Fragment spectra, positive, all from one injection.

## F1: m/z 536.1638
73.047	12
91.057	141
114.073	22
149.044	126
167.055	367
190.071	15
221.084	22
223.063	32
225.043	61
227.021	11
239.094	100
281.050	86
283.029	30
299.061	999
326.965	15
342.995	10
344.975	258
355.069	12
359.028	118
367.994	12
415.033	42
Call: Likely siloxane background ion. (p = 0.95). tR 24.1 min.

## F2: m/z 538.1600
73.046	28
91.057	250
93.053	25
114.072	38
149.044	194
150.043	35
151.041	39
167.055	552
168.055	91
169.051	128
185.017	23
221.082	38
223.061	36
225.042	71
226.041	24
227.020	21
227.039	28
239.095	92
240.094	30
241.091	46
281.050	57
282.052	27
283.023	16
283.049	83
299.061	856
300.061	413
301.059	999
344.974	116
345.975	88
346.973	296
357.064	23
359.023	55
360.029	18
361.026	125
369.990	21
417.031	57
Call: Fragments with one fitting formula: 168.055 C10H6N3+, 149.044 C5H9O5+. tR 24.1 min.

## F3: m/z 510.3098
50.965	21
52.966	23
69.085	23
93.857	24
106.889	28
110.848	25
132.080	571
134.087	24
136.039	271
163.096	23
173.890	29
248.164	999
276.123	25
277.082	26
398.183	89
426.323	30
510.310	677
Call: Likely Cyasorb, CCCCCCCCOc1ccc(-c2nc(-c3ccc(C)cc3C)nc(-c3ccc(C)cc3C)n2)c(O)c1 (C33H39N3O2, [M+H]+). Likely class: Phenol ethers. (p = 0.82). tR 24.6 min.
Assigned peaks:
- 510.310 precursor
- 248.164 C15H22NO2+
- 136.039 C7H6NO2+
- 132.080 C9H10N+
Possible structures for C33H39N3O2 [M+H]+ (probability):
- Cyasorb, CCCCCCCCOc1ccc(-c2nc(-c3ccc(C)cc3C)nc(-c3ccc(C)cc3C)n2)c(O)c1 (0.82)
- CCCCC(CC)COc1ccc(-c2nc(-c3ccc(C)cc3C)nc(-c3ccc(C)cc3C)n2)c(O)c1 (0.03)
- other (0.15)

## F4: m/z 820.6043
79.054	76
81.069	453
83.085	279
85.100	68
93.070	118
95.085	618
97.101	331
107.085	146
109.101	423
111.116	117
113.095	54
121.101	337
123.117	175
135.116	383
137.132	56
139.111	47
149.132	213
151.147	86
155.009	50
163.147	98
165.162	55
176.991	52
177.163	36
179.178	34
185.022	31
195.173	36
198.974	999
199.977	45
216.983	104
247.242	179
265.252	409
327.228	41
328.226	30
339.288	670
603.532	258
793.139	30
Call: Fragments with one fitting formula: 149.132 C11H17+, 137.132 C10H17+, 135.116 C10H15+, 123.117 C9H15+, 121.101 C9H13+, 111.116 C8H15+, 109.101 C8H13+, 107.085 C8H11+, 97.101 C7H13+, 95.085 C7H11+, 93.070 C7H9+, 83.085 C6H11+, 81.069 C6H9+, 79.054 C6H7+. tR 24.8 min.

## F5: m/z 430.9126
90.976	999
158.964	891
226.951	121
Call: Reads as salt cluster ion (C6H6O12Na7+). (p = 0.84). tR 24.8 min.

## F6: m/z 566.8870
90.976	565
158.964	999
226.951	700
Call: Likely inorganic or metal-containing ion. (p = 0.80). tR 24.8 min.

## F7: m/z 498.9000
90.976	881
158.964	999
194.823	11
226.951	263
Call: Reads as salt cluster ion (C7H3O10F6Na6+). (p = 0.96). tR 24.8 min.

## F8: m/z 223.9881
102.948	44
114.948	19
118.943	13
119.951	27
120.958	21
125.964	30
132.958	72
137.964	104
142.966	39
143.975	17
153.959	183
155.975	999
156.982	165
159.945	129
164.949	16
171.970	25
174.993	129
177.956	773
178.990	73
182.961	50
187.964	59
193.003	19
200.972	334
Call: Likely inorganic or metal-containing ion. (p = 0.80). tR 24.9 min.

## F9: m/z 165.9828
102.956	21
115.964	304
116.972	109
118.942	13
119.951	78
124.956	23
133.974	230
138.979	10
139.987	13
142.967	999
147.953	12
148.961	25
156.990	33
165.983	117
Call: Likely inorganic or metal-containing ion. (p = 0.80). tR 24.9 min.

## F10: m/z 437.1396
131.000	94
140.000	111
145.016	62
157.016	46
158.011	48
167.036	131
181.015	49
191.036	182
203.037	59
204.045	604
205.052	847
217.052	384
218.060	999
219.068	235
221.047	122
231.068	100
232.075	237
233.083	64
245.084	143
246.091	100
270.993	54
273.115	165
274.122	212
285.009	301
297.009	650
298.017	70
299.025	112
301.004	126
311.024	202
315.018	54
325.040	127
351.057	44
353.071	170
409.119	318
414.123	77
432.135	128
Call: Ranked ion formulas (unconfirmed): C22H27Cl2N2O3+ (score 0.16, explains 93%). tR 24.9 min.

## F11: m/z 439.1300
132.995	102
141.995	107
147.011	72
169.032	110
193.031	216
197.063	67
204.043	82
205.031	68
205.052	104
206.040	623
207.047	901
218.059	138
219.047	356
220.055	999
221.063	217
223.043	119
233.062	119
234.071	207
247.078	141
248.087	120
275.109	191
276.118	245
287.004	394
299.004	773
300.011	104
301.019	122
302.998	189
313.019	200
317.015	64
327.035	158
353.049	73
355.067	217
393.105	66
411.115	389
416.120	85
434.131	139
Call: Likely metal adduct ion. (p = 0.61). tR 24.9 min.

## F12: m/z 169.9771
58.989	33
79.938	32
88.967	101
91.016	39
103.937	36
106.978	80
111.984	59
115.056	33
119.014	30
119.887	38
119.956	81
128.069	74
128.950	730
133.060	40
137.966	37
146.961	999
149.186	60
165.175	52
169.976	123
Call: Likely inorganic or metal-containing ion. (p = 0.80). tR 25.0 min.

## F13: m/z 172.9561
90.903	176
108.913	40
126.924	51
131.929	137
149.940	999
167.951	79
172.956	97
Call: Likely inorganic or metal-containing ion. (p = 0.80). tR 25.0 min.

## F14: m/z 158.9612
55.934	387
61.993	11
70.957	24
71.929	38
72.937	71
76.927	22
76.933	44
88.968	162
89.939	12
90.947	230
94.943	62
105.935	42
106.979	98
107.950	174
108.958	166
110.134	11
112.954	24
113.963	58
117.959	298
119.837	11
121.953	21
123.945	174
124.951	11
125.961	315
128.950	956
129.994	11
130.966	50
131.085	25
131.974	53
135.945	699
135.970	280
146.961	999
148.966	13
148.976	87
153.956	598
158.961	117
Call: Likely inorganic or metal-containing ion. (p = 0.80). tR 25.0 min.

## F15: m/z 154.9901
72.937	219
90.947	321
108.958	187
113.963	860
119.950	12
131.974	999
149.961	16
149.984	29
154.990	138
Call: Likely inorganic or metal-containing ion. (p = 0.80). tR 25.0 min.

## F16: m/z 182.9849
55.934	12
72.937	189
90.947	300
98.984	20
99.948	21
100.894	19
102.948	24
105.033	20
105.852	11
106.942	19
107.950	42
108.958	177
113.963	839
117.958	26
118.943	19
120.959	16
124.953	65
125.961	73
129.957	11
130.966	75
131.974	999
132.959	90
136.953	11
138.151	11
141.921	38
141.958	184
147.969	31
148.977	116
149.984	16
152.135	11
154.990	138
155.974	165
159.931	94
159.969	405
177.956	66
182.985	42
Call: Likely inorganic or metal-containing ion. (p = 0.80). tR 25.0 min.

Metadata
Source given for the study: environmental samples
Acquired on: Q Exactive
Preparation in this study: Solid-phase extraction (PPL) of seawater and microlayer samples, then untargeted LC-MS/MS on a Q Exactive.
Setting: seaspray mesocosm
Material: filter
Extract: solid-phase extraction (PPL)
Data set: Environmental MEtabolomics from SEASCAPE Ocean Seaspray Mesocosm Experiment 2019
